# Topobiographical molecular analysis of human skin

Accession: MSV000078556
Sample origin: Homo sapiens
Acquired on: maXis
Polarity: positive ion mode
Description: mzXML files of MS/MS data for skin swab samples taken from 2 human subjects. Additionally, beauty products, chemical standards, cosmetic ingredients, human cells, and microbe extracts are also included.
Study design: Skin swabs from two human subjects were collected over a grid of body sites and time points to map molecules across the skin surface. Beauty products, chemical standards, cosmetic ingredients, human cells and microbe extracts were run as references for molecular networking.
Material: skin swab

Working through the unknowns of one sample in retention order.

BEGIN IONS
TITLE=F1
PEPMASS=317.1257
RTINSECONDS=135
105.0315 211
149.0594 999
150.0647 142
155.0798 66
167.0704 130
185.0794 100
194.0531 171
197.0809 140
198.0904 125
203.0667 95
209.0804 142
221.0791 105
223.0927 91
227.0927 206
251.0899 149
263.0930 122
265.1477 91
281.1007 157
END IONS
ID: Ion C14H21O8+, likely [M+H]+ of C14H20O8; structure open.
Fragment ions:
- 105.0315 C7H5O+
- 149.0594 C9H9O2+
- 167.0704 C9H11O3+
- 185.0794 C9H13O4+
- 197.0809 C10H13O4+
- 209.0804 C11H13O4+
- 221.0791 C12H13O4+
- 223.0927 C12H15O4+
- 227.0927 C11H15O5+
- 251.0899 C13H15O5+
- 263.0930 C14H15O5+
- 281.1007 C14H17O6+

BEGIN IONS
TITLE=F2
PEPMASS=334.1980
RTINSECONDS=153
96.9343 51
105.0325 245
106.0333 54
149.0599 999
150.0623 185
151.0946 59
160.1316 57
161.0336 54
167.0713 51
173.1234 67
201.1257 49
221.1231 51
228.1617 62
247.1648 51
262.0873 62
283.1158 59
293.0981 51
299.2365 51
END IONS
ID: Tentative composition C19H28NO4+. A better scan would help confirm this.
Fragment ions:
- 105.0325 C7H5O+
- 149.0599 C9H9O2+
- 151.0946 C6H15O4+
- 160.1316 C8H18NO2+
- 201.1257 C14H17O+

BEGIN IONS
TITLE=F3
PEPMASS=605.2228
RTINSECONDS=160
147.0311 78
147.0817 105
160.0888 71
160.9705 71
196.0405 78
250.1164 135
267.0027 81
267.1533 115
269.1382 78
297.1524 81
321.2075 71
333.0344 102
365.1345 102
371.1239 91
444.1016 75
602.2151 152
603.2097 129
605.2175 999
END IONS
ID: Tentative composition C28H38NaO13+. A better scan would help confirm this.

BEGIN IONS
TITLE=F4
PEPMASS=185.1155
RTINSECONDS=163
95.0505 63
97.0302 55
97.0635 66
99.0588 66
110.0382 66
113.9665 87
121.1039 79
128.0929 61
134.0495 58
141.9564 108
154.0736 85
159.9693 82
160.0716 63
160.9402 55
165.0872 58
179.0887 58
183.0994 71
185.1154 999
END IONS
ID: Tentative composition C10H17O3+. A better scan would help confirm this.

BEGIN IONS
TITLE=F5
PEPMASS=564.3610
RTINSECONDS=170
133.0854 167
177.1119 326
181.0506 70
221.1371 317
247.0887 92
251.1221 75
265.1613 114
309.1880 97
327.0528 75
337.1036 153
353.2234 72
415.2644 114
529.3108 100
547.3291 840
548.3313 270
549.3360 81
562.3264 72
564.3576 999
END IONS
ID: Tentatively dodecaethylene glycol, OCCOCCOCCOCCOCCOCCOCCOCCOCCOCCOCCOCCO or a related isomer (C24H50O13, [M+NH4]+).
Possible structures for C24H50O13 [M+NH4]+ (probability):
- 43% dodecaethylene glycol, OCCOCCOCCOCCOCCOCCOCCOCCOCCOCCOCCOCCO
- 57% not listed
Fragment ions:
- 133.0854 C6H13O3+
- 177.1119 C8H17O4+
- 221.1371 C10H21O5+
- 265.1613 C12H25O6+
- 309.1880 C14H29O7+
- 415.2644 C22H39O7+
- 547.3291 C24H51O13+
- 564.3576 precursor

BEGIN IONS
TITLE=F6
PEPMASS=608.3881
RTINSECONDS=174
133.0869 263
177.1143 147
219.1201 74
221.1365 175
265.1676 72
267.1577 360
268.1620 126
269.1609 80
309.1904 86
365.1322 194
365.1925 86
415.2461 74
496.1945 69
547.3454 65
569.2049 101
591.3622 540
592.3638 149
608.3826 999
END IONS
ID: Tentative composition C26H58NO14+. This ion alone may not settle the call.
Fragment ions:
- 133.0869 C6H13O3+
- 219.1201 C10H19O5+
- 221.1365 C10H21O5+
- 267.1577 C15H23O4+
- 309.1904 C14H29O7+
- 591.3622 C26H55O14+
- 608.3826 precursor

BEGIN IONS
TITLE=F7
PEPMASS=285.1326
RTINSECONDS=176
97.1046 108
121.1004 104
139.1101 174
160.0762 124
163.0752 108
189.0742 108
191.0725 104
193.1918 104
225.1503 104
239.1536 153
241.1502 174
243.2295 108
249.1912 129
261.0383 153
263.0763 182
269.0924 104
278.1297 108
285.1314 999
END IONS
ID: Tentative composition C12H22NaO6+. This ion alone may not settle the call.

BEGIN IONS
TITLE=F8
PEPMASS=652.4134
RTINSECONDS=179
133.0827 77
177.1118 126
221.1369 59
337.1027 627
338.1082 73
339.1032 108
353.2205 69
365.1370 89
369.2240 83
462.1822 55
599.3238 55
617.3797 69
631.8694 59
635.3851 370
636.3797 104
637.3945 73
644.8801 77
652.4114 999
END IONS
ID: Composition C28H62NO15+; not identified further. A better scan would help confirm this.

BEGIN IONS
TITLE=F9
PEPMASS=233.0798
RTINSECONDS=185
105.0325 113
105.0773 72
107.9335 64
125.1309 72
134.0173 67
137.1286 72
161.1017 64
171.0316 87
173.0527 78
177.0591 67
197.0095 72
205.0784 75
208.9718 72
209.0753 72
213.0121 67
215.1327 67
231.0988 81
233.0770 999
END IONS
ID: Tentative composition C11H14NaO4+. This ion alone may not settle the call.

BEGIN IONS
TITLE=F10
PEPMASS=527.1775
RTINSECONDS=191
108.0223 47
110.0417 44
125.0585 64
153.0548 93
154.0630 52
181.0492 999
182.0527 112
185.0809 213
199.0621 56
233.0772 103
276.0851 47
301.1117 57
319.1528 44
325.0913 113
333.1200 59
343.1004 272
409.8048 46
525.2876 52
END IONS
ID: Ion C24H31O13+, likely [M+H]+ of C24H30O13; structure open.
Possible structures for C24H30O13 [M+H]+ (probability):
- 26% COc1cc(C(=O)OCC2OC(Oc3cc(OC)c(OC)c(OC)c3)C(O)C(O)C2O)cc(OC)c1O
- 3% COc1cc(OC)c(OC2OC(COC(=O)c3cc(OC)c(O)c(OC)c3)C(O)C(O)C2O)c(OC)c1 (in silico)
- 71% not listed
Fragment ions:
- 125.0585 C7H9O2+
- 153.0548 C8H9O3+
- 181.0492 C9H9O4+
- 185.0809 C9H13O4+
- 233.0772 C13H13O4+
- 301.1117 C10H21O10+
- 319.1528 C18H23O5+
- 325.0913 C15H17O8+
- 333.1200 C14H21O9+
- 343.1004 C15H19O9+

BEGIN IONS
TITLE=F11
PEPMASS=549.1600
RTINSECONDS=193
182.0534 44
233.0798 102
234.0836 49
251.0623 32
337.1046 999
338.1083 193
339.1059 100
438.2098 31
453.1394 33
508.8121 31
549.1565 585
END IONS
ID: Tentative composition C24H30NaO13+. This ion alone may not settle the call.

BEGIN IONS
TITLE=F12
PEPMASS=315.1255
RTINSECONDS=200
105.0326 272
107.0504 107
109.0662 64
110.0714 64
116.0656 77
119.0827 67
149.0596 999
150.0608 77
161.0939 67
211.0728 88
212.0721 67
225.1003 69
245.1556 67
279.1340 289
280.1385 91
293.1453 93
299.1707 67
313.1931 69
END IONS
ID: Tentatively Diethylene glycol dibenzoate, O=C(OCCOCCOC(=O)c1ccccc1)c1ccccc1 or a related isomer (C18H18O5, [M+H]+). A better scan would help confirm this.
Possible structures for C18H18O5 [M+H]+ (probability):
- 31% Diethylene glycol dibenzoate, O=C(OCCOCCOC(=O)c1ccccc1)c1ccccc1
- 69% not listed
Fragment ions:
- 105.0326 C7H5O+
- 107.0504 C7H7O+
- 149.0596 C9H9O2+
- 161.0939 C11H13O+
- 211.0728 C14H11O2+

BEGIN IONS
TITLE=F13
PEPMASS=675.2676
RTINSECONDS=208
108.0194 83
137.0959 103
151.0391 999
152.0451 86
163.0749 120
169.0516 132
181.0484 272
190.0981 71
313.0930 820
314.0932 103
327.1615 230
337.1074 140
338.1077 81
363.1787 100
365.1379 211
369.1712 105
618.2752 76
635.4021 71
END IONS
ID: Tentative composition C34H43O14+.
Possible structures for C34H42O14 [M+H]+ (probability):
- 19% COc1cc(CC(CO)C(CO)Cc2ccc(OC3OC(COC(=O)c4ccc(O)c(OC)c4)C(O)C(O)C3O)c(OC)c2)ccc1O
- 81% not listed
Fragment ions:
- 137.0959 C9H13O+
- 151.0391 C8H7O3+
- 163.0749 C10H11O2+
- 181.0484 C9H9O4+
- 313.0930 C14H17O8+
- 327.1615 C13H27O9+
- 363.1787 C20H27O6+

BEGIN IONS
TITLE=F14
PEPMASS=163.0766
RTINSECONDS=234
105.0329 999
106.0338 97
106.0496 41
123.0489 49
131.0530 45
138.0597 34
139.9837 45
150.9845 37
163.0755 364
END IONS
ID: Tentative composition C10H11O2+. A better scan would help confirm this.
Possible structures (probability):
- 24% Allyl benzoate, C=CCOC(=O)c1ccccc1 as [M+H]+
- 7% Benzoylacetone, CC(=O)CC(=O)c1ccccc1 as [M+H]+
- 4% 3-hydroxypropyl benzoate, O=C(OCCCO)c1ccccc1 as [M+H-H2O]+
- 65% not listed
Fragment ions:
- 105.0329 C7H5O+
- 163.0755 precursor

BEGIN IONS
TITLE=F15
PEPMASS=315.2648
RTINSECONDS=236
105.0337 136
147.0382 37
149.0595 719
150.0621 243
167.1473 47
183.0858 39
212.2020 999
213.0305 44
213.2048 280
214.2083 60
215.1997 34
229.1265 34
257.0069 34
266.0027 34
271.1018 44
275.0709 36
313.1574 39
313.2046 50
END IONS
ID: [M+H]+ of C17H34N2O3; best candidate, uncertain: carboxymethyl-[3-(decanoylamino)propyl]-dimethylazanium, CCCCCCCCCC(=O)NCCC[N+](C)(C)CC(=O)O. A better scan would help confirm this.
Possible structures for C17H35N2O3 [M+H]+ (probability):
- 65% carboxymethyl-[3-(decanoylamino)propyl]-dimethylazanium, CCCCCCCCCC(=O)NCCC[N+](C)(C)CC(=O)O
- 35% not listed
Fragment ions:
- 105.0337 C7H5O+
- 149.0595 C9H9O2+
- 212.2020 C13H26NO+

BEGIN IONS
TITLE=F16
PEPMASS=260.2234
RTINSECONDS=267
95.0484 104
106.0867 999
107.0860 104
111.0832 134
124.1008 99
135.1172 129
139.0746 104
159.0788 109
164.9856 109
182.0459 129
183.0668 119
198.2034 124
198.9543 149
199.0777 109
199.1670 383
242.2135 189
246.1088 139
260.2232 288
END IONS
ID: [M+H]+ of C14H29NO3; best candidate, uncertain: N,N-bis(2-hydroxyethyl)decanamide, CCCCCCCCCC(=O)N(CCO)CCO. A better scan would help confirm this.
Possible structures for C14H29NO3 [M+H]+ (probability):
- 57% N,N-bis(2-hydroxyethyl)decanamide, CCCCCCCCCC(=O)N(CCO)CCO
- 43% not listed
Fragment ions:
- 95.0484 C6H7O+
- 106.0867 C4H12NO2+
- 107.0860 C8H11+
- 135.1172 C10H15+
- 139.0746 C8H11O2+
- 199.1670 C12H23O2+
- 260.2232 precursor

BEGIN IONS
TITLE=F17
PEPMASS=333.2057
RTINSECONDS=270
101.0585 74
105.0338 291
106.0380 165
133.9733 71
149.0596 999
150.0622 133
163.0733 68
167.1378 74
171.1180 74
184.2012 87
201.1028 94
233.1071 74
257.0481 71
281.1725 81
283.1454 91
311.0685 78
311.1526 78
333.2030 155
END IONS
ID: Tentative composition C20H29O4+.
Fragment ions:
- 101.0585 C5H9O2+
- 105.0338 C7H5O+
- 149.0596 C9H9O2+
- 163.0733 C10H11O2+
- 281.1725 C16H25O4+
- 333.2030 precursor

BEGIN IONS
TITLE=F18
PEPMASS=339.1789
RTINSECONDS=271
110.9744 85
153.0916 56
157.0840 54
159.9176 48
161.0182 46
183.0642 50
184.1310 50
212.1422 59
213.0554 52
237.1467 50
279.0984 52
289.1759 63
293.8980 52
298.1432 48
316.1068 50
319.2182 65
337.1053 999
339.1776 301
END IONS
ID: Composition C16H28NaO6+; not identified further. This ion alone may not settle the call. Some main peaks are unassigned, so the spectrum may be mixed.

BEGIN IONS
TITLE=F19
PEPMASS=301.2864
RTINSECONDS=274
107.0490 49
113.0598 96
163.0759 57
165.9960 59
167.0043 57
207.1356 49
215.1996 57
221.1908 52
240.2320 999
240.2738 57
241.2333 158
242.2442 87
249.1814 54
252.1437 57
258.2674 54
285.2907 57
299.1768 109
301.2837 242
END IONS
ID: Ion C17H37N2O2+, likely [M+H]+ of C17H36N2O2; structure open. A better scan would help confirm this.
Possible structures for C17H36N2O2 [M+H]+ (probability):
- 40% lauramidopropyl dimethylamine oxide, CCCCCCCCCCCC(=O)NCCC[N+](C)(C)[O-]
- 60% not listed
Fragment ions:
- 107.0490 C7H7O+
- 113.0598 C6H9O2+
- 215.1996 C13H27O2+
- 240.2320 C15H30NO+
- 242.2442 C15H32NO+
- 301.2837 precursor

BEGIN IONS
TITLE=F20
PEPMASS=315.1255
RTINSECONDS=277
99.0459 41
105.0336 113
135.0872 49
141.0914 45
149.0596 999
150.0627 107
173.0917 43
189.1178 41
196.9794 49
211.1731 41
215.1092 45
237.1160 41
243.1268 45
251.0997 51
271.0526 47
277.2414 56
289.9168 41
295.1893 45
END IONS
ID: Likely Diethylene glycol dibenzoate, O=C(OCCOCCOC(=O)c1ccccc1)c1ccccc1 (C18H18O5, [M+H]+).
Possible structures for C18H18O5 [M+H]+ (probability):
- 81% Diethylene glycol dibenzoate, O=C(OCCOCCOC(=O)c1ccccc1)c1ccccc1
- 19% not listed
Fragment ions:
- 105.0336 C7H5O+ benzoyl
- 141.0914 C8H13O2+
- 149.0596 C9H9O2+

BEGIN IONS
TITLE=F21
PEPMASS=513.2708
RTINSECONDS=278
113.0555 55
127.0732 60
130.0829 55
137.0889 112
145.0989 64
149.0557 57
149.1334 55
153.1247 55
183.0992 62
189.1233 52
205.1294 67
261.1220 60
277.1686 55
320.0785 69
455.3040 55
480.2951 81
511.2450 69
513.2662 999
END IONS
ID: Tentative composition C24H42NaO10+. This ion alone may not settle the call.

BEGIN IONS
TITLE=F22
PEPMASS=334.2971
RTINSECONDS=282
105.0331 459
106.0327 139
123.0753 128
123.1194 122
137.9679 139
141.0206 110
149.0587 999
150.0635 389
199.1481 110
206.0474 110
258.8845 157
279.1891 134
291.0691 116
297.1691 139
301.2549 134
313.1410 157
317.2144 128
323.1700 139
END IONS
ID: Tentative composition C18H40NO4+. This ion alone may not settle the call.

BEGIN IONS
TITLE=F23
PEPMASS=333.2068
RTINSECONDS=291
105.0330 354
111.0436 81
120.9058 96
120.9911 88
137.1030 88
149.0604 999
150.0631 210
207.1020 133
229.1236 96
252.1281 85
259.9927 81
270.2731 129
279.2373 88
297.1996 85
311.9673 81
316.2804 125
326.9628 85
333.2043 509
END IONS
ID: Tentative composition C20H29O4+.
Fragment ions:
- 105.0330 C7H5O+
- 111.0436 C6H7O2+
- 149.0604 C9H9O2+
- 207.1020 C12H15O3+
- 229.1236 C15H17O2+
- 333.2043 precursor

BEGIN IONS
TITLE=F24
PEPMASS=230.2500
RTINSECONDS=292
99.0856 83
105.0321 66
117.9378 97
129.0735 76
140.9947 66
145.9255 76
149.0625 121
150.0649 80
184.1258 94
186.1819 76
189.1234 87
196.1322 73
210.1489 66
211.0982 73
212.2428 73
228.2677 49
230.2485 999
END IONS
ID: Tentative composition C14H32NO+. A better scan would help confirm this.

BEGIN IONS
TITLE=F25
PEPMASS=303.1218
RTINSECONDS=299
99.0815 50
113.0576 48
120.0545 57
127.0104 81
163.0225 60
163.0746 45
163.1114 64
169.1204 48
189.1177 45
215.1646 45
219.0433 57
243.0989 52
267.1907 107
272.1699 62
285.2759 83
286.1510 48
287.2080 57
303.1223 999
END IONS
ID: Tentative composition C15H20NaO5+. This ion alone may not settle the call.
